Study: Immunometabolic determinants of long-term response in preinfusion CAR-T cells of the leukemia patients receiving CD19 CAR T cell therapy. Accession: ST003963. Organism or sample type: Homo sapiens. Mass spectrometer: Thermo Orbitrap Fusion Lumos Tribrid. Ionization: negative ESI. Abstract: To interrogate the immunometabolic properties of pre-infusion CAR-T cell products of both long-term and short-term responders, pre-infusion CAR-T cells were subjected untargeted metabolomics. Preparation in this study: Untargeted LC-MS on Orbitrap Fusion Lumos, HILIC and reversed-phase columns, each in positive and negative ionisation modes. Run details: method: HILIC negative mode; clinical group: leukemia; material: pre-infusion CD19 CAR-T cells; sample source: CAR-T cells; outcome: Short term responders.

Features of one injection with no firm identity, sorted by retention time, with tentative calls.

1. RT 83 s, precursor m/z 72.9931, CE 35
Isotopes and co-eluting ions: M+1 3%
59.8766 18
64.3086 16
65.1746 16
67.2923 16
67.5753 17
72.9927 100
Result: Composition C2HO3-; not identified further. A better scan would help confirm this.

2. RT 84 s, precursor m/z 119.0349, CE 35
59.0135 100 (C2H3O2- (C2H4O2 lost))
Result: Composition C4H7O4-; not identified further. The spectrum may be mixed.

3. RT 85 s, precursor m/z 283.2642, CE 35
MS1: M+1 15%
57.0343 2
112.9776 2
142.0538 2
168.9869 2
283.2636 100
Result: Best ion formula, uncertain: C18H35O2-.

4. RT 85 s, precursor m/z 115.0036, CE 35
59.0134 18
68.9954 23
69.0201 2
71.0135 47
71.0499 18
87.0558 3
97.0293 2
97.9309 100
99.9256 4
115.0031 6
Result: Neutral losses: CO2 to 71.0135. Fragments with one fitting formula: 71.0135 C3H3O2-, 59.0134 C2H3O2-. Formula: undetermined. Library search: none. The spectrum may be mixed.

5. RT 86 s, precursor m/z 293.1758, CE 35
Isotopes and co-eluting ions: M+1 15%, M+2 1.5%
61.9881 8
192.1153 9
193.1595 8 (C13H21O-)
214.9136 8
220.1463 49 (C14H20O2-•)
221.1541 100 (C14H21O2- (C3H4O2 lost))
232.9243 10
236.1051 66 (C13H16O4-•)
274.8803 11
293.1762 9 (C17H25O4- (precursor))
Result: [M-H]- of C17H26O4; a weak lead is CC(C)(C)C1=CC(O)(CCC(=O)O)C=C(C(C)(C)C)C1=O or something close to it.
Possible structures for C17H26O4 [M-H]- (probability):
- CC(C)(C)C1=CC(O)(CCC(=O)O)C=C(C(C)(C)C)C1=O, p=0.34
- 2-(3,5-ditert-butyl-4-hydroxyphenoxy)propanoic acid, CC(Oc1cc(C(C)(C)C)c(O)c(C(C)(C)C)c1)C(=O)O, p=0.10
- something else, p=0.56

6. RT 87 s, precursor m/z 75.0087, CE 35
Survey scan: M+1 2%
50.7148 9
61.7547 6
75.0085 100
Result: Composition C2H3O3-; not identified further. A better scan would help confirm this.

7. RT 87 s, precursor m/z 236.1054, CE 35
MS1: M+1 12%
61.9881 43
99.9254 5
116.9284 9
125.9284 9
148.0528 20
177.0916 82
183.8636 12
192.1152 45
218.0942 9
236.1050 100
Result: Neutral losses: H2O to 218.0942, CO2 to 192.1152. Ranked ion formulas (unconfirmed): C9H19NO4P- 0.20. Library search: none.

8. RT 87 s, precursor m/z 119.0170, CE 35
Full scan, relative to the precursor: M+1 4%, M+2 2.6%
59.0135 100 (C2H3O2- (C2H4S lost))
Result: Likely formula C4H8O2S ([M-H]-, ion C4H7O2S-).
Possible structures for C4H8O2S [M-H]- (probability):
- 3-(Methylthio)propionic acid, CSCCC(=O)O, p=0.21
- 2-sulfanylethyl acetate, CC(=O)OCCS, p=0.03
- something else, p=0.76

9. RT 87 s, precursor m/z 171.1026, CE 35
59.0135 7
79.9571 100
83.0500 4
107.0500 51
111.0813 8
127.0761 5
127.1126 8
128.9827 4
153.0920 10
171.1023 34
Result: Likely formula C9H16O3 ([M-H]-, ion C9H15O3-). The spectrum may be mixed.

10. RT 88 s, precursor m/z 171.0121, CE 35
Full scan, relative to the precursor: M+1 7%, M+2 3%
59.0135 3 (C2H3O2-)
79.9571 57
99.0814 2
107.0500 28 (C7H7O- (O2S lost))
109.0657 2
111.0812 4
127.0764 2
127.1126 4
153.0921 4
171.0118 100 (C7H7O3S- (precursor))
Result: [M-H]- of C7H8O3S, probably p-Toluenesulfonic acid, Cc1ccc(S(=O)(=O)O)cc1. Class: Benzene and substituted derivatives.
Possible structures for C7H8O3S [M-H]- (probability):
- p-Toluenesulfonic acid, Cc1ccc(S(=O)(=O)O)cc1, p=0.76
- 2-Methylbenzenesulfonic acid, Cc1ccccc1S(=O)(=O)O, p=0.05
- something else, p=0.19

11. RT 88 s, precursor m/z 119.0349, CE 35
59.0135 100 (C2H3O2- (C2H4O2 lost))
Result: Composition C4H7O4-; not identified further. The spectrum may be mixed.

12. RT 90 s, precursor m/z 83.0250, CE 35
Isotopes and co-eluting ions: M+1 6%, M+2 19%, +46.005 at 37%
62.1262 5
62.6338 4
62.6469 4
68.0014 30 (C2N2O-•)
69.3888 4
83.0248 100 (C3H3N2O- (precursor))
Result: Likely formula C3H4N2O ([M-H]-, ion C3H3N2O-). A better scan would help confirm this.
Possible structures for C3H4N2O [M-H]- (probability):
- 1,3-Dihydroimidazol-2-one, O=c1[nH]cc[nH]1, p=0.31
- something else, p=0.69

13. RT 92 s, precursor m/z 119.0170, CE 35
59.0135 100 (C2H3O2- (C2H4S lost))
Result: Likely formula C4H8O2S ([M-H]-, ion C4H7O2S-). A better scan would help confirm this. The spectrum may be mixed.
Possible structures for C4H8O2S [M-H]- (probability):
- 3-(Methylthio)propionic acid, CSCCC(=O)O, p=0.25
- 2-sulfanylethyl acetate, CC(=O)OCCS, p=0.03
- something else, p=0.72

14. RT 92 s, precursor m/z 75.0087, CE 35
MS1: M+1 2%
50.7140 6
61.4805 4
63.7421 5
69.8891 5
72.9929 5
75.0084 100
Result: Composition C2H3O3-; not identified further. A better scan would help confirm this.

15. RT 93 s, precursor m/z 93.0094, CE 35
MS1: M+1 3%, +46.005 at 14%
64.0064 54 (C3N2-•)
65.0142 75 (C3HN2- (CO lost))
65.9983 29 (C3NO- (HCN lost))
66.9131 2
78.8859 2
93.0091 100 (C4HN2O- (precursor))
Result: [M-H]- of C4H2N2O; best candidate, uncertain: 2-(hydroxymethylidene)propanedinitrile, N#CC(C#N)=CO.
Possible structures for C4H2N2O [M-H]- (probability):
- 2-(hydroxymethylidene)propanedinitrile, N#CC(C#N)=CO, p=0.52
- something else, p=0.48

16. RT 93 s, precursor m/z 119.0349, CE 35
59.0135 100 (C2H3O2- (C2H4O2 lost))
Result: Composition C4H7O4-; not identified further. The spectrum may be mixed.

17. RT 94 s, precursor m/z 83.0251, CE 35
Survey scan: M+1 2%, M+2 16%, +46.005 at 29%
66.3799 3
68.0014 25 (C2N2O-•)
73.3702 3
77.7315 3
78.5719 3
83.0248 100 (C3H3N2O- (precursor))
Result: Likely formula C3H4N2O ([M-H]-, ion C3H3N2O-). A better scan would help confirm this.
Possible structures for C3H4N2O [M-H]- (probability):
- 1,3-Dihydroimidazol-2-one, O=c1[nH]cc[nH]1, p=0.10
- something else, p=0.90

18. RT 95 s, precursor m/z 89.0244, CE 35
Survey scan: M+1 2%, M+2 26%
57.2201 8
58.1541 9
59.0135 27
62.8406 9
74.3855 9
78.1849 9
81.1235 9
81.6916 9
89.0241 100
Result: Composition C3H5O3-; not identified further. A better scan would help confirm this.

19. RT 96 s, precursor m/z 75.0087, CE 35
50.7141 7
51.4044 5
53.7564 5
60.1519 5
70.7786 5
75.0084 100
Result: Composition C2H3O3-; not identified further. A better scan would help confirm this.

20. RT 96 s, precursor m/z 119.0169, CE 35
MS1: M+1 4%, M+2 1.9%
59.0135 100 (C2H3O2- (C2H4S lost))
Result: Likely formula C4H8O2S ([M-H]-, ion C4H7O2S-). A better scan would help confirm this.
Possible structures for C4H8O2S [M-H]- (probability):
- 3-(Methylthio)propionic acid, CSCCC(=O)O, p=0.25
- 2-sulfanylethyl acetate, CC(=O)OCCS, p=0.03
- something else, p=0.72

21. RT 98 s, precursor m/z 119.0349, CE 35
59.0135 100 (C2H3O2- (C2H4O2 lost))
Result: Composition C4H7O4-; not identified further. The spectrum may be mixed.

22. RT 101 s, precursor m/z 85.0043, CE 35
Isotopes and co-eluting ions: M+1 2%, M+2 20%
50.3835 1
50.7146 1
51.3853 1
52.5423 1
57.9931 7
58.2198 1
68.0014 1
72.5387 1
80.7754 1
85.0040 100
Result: Likely formula C2H2N2O2 ([M-H]-, ion C2HN2O2-).

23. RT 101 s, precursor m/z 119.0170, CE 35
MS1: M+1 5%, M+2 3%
59.0135 100 (C2H3O2- (C2H4S lost))
Result: Likely formula C4H8O2S ([M-H]-, ion C4H7O2S-).
Possible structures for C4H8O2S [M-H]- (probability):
- 3-(Methylthio)propionic acid, CSCCC(=O)O, p=0.21
- 2-sulfanylethyl acetate, CC(=O)OCCS, p=0.03
- something else, p=0.76

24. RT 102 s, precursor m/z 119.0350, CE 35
59.0135 100 (C2H3O2- (C2H4O2 lost))
Result: Composition C4H7O4-; not identified further. The spectrum may be mixed.

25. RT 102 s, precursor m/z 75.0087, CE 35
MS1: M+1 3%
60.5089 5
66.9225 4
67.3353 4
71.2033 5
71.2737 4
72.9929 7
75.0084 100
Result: Composition C2H3O3-; not identified further. A better scan would help confirm this.

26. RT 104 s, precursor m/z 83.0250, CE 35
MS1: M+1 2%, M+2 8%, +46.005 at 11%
50.7152 1
57.6849 1
68.0014 29 (C2N2O-•)
71.3300 1
77.2507 1
83.0248 100 (C3H3N2O- (precursor))
Result: Likely formula C3H4N2O ([M-H]-, ion C3H3N2O-). A better scan would help confirm this.
Possible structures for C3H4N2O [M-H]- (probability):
- 1,3-Dihydroimidazol-2-one, O=c1[nH]cc[nH]1, p=0.13
- something else, p=0.87

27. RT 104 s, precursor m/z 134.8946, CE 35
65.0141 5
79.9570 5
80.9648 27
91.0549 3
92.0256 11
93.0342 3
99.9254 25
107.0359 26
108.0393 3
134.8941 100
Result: Formula: undetermined. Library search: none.

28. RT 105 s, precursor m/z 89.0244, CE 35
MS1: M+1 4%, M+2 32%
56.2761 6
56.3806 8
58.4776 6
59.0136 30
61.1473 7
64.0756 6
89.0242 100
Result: Composition C3H5O3-; not identified further. A better scan would help confirm this.

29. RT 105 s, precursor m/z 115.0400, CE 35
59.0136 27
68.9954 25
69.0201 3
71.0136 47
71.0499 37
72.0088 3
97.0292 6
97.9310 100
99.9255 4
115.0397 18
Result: Composition C5H7O3-; not identified further. The spectrum may be mixed.

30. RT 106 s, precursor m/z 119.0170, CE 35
59.0135 100 (C2H3O2- (C2H4S lost))
Result: Likely formula C4H8O2S ([M-H]-, ion C4H7O2S-). The spectrum may be mixed.
Possible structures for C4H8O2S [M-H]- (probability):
- 3-(Methylthio)propionic acid, CSCCC(=O)O, p=0.21
- 2-sulfanylethyl acetate, CC(=O)OCCS, p=0.03
- something else, p=0.76
